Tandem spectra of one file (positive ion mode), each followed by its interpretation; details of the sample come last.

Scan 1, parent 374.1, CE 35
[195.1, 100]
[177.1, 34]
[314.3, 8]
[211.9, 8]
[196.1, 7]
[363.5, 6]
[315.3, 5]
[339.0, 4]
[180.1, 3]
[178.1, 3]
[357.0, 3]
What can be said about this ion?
Ion formula probably C16H24NO9+. The call may need more than this one scan. It comes off at 19.2 min.

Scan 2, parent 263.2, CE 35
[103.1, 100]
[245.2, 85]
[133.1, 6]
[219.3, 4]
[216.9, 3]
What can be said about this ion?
Ion formula probably C15H23N2O2+. The call may need more than this one scan. It comes off at 18.2 min.

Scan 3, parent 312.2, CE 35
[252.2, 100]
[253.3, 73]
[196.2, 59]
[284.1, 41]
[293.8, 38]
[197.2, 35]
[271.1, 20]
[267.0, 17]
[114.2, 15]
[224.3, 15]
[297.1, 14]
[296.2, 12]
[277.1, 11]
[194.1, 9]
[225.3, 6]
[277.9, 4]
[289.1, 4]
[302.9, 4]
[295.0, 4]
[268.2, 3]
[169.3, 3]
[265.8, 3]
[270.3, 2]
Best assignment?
Ion formula probably C12H26NO8+. The call may need more than this one scan. It comes off at 13.3 min.

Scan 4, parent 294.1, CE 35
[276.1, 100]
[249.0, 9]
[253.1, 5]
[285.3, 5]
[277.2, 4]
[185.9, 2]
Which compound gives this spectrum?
Ion formula probably C11H20NO8+. The call may need more than this one scan. It comes off at 12.9 min.

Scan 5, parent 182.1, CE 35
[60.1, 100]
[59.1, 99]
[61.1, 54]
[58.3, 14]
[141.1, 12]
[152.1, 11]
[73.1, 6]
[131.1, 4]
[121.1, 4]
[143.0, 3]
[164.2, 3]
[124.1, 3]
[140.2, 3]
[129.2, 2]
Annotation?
Reads as multiply charged ion. Another ion of the same compound would help confirm this. It comes off at 16.3 min.

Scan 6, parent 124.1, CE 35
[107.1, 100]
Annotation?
Ion formula probably C4H14NO3+. Another ion of the same compound would help confirm this. It comes off at 10.5 min.

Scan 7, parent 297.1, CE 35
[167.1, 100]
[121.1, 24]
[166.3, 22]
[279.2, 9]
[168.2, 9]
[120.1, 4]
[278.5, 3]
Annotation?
Ion formula probably C17H17N2O3+. The call may need more than this one scan. It comes off at 18.4 min.

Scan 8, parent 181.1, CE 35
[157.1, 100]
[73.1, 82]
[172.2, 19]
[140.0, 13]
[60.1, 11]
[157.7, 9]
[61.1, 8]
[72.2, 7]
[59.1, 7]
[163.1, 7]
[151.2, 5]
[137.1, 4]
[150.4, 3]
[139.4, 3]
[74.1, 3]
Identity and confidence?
Reads as multiply charged ion. Another ion of the same compound would help confirm this. It comes off at 14.8 min.

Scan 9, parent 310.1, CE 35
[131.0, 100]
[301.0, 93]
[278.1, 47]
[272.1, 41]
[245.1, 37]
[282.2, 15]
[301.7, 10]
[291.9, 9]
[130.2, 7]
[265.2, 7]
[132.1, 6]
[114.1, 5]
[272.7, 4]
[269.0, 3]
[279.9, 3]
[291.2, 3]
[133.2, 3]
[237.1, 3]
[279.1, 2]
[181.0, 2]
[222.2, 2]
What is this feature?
Reads as multiply charged ion. Another ion of the same compound would help confirm this. It comes off at 11.7 min.

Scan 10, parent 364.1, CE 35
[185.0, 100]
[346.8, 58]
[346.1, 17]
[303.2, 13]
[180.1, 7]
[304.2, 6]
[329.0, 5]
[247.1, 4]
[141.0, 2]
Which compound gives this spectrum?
Ion formula probably C14H22NO10+. The call may need more than this one scan. It comes off at 16.2 min.

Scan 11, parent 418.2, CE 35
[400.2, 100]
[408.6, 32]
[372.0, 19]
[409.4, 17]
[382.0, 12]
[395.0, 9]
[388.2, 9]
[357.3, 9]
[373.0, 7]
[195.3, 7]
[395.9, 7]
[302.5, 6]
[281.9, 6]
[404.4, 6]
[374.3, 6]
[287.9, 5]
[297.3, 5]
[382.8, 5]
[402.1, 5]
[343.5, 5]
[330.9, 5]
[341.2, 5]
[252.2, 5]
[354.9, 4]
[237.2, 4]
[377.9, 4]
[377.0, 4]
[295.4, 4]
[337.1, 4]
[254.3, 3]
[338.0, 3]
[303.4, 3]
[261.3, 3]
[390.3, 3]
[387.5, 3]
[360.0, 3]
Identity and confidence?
Ion formula probably C18H28NO10+. The call may need more than this one scan. It comes off at 18.6 min.

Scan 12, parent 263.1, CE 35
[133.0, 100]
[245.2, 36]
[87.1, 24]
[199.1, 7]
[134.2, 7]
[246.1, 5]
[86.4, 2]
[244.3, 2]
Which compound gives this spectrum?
Ion formula probably C14H19N2O3+. The call may need more than this one scan. It comes off at 17.5 min.

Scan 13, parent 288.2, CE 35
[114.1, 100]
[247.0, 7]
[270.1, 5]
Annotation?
Ion formula probably C13H26N3O4+. The call may need more than this one scan. It comes off at 13.6 min.

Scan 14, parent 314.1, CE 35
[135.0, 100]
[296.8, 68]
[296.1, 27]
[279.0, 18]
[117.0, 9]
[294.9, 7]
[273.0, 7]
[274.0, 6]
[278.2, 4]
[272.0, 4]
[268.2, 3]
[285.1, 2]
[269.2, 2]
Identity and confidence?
Ion formula probably C15H24NO4S+. The call may need more than this one scan. It comes off at 10.7 min.

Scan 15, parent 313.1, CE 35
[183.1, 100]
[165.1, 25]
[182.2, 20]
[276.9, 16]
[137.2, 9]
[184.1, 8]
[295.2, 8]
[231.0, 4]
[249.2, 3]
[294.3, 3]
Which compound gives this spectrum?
Ion formula probably C17H17N2O4+. The call may need more than this one scan. It comes off at 15.2 min.

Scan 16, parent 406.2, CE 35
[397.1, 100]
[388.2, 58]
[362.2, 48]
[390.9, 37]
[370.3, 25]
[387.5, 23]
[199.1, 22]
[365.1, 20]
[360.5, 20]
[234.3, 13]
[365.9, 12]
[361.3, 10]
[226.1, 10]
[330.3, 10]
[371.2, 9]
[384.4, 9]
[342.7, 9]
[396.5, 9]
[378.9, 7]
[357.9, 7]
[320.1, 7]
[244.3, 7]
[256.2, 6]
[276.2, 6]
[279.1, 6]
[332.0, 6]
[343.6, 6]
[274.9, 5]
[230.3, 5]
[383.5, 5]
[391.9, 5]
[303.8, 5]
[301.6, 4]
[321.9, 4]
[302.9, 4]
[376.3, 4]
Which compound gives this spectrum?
Ion formula probably C17H28NO10+. The call may need more than this one scan. It comes off at 16.6 min.

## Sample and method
Listed for the study as a whole: Physcomitrium patens, blank sample
MS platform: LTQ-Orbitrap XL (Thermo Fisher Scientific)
Sample: strain: Gransden; tissue: gametophore; organism: Physcomitrium patens; treatment: 15N treatment
Project: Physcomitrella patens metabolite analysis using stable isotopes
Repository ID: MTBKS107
